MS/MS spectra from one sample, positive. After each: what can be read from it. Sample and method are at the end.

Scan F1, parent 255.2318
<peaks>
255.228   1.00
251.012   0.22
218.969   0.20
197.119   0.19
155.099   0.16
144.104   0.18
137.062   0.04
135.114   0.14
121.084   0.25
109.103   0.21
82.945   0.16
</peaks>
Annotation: Low-mass fragments fit 109.103 C8H13+. tR 6.2 min.

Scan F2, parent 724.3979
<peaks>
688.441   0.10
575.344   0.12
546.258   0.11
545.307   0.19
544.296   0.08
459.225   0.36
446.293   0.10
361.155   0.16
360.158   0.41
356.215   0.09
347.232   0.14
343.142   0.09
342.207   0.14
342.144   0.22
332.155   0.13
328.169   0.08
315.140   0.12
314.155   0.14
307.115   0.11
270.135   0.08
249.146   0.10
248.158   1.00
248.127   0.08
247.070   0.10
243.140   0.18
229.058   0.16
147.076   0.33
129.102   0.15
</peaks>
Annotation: No annotation. tR 4.5 min.

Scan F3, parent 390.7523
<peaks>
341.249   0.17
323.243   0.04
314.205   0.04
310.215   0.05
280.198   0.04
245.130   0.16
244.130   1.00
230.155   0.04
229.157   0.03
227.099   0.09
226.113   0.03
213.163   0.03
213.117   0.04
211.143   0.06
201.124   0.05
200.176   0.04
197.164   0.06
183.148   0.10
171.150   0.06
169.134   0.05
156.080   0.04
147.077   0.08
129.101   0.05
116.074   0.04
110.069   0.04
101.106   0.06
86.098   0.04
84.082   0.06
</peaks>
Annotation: Low-mass fragments fit 101.106 C5H13N2+, 84.082 C5H10N+. tR 2.4 min.

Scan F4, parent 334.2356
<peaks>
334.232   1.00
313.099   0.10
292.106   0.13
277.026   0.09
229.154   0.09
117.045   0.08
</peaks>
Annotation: Ion formula C18H33NNaO3+; adduct and structure open. This ion alone may not settle the call. tR 5.6 min.

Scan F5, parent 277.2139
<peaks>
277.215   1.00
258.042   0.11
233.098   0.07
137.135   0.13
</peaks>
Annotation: Ion formula C16H30NaO2+; adduct and structure open. This ion alone may not settle the call. tR 7.2 min.

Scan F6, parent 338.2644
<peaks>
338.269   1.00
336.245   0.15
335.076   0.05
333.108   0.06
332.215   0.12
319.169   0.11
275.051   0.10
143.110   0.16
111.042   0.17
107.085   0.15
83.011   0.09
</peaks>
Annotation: Ion formula C18H37NNaO3+; adduct and structure open. This ion alone may not settle the call. tR 5.1 min.

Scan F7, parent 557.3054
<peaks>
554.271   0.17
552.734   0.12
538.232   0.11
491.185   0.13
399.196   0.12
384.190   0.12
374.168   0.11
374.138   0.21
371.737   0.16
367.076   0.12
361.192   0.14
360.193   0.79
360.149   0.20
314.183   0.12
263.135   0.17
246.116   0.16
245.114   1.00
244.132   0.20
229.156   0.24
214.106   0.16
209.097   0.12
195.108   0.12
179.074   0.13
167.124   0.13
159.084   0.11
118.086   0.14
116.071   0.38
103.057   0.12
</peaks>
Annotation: Low-mass fragments fit 118.086 C5H12NO2+, 116.071 C5H10NO2+. tR 4.3 min.

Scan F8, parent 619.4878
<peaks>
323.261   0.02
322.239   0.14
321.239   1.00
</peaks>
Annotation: Ion formula probably C36H68NaO6+. This scan alone may not settle the call. tR 6.8 min.

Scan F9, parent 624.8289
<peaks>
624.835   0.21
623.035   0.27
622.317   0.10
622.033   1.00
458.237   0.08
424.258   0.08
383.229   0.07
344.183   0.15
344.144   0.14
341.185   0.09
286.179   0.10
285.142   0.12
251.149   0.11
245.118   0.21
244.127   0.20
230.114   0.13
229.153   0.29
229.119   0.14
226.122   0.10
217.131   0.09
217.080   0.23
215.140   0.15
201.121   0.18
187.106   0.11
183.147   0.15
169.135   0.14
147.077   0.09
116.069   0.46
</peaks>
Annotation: Low-mass fragments fit 169.135 C9H17N2O+, 116.069 C5H10NO2+. tR 3.4 min.

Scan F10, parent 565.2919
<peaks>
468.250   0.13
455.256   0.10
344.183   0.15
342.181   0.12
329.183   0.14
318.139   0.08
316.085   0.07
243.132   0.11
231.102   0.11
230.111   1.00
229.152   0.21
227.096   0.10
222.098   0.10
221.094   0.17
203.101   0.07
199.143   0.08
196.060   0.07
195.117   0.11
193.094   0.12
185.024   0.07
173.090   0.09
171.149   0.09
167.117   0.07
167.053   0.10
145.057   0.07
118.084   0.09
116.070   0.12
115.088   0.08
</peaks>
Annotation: Low-mass fragments fit 116.070 C5H10NO2+, 115.088 C5H11N2O+. tR 4.3 min.

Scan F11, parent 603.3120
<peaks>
603.312   1.00 C29H43N6O8+ (precursor)
601.296   0.09
600.322   0.07
455.216   0.07
391.165   0.04 C18H23N4O6+
360.198   0.05
358.163   0.04
357.162   0.05
332.218   0.05 C15H30N3O5+
332.143   0.09 C13H22N3O7+
329.188   0.05
315.173   0.05
314.169   0.22
279.125   0.07
245.126   0.13
245.083   0.05
244.127   0.42
243.141   0.06
230.105   0.06 C11H12N5O+
229.122   0.05
229.096   0.06 C13H13N2O2+
227.104   0.06
217.116   0.23
215.139   0.15 C10H19N2O3+
197.127   0.11
196.072   0.04 C8H10N3O3+
181.097   0.05 C9H13N2O2+
169.134   0.06 C9H17N2O+
</peaks>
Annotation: Likely CC(C)C(N)C(=O)N1CCCC1C(=O)NC(Cc1ccc(O)cc1)C(=O)N1CCCC1C(=O)NC(CCC(N)=O)C(=O)O or a close isomer (C29H42N6O8, [M+H]+). Likely class: Polypeptides. This scan alone may not settle the call. tR 2.2 min.
Candidates for C29H42N6O8 [M+H]+, with the chance of each: CC(C)C(N)C(=O)N1CCCC1C(=O)NC(Cc1ccc(O)cc1)C(=O)N1CCCC1C(=O)NC(CCC(N)=O)C(=O)O (0.73); not listed (0.27)

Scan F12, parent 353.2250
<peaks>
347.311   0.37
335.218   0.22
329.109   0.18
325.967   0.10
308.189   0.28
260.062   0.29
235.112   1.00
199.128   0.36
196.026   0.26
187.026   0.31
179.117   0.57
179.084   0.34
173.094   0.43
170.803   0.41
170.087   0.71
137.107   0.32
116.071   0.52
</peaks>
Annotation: Tentative formulas, best first: C19H33N2O2S+ (65% of fragment height). Neutral losses: H2O to 335.218. Low-mass fragments fit 116.071 C5H10NO2+. tR 4.2 min.

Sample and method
Source: Staphylococcus epidermidis
Instrument: maXis
Preparation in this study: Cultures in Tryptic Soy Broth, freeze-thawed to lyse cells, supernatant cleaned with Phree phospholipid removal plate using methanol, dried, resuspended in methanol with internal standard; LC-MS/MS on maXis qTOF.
Extract: methanol
Setting: healthy human skin isolate
Medium: Tryptic Soy Broth
Material: bacterial culture supernatant extract
Data set: Staphylococcus healthy skin isolates
Accession: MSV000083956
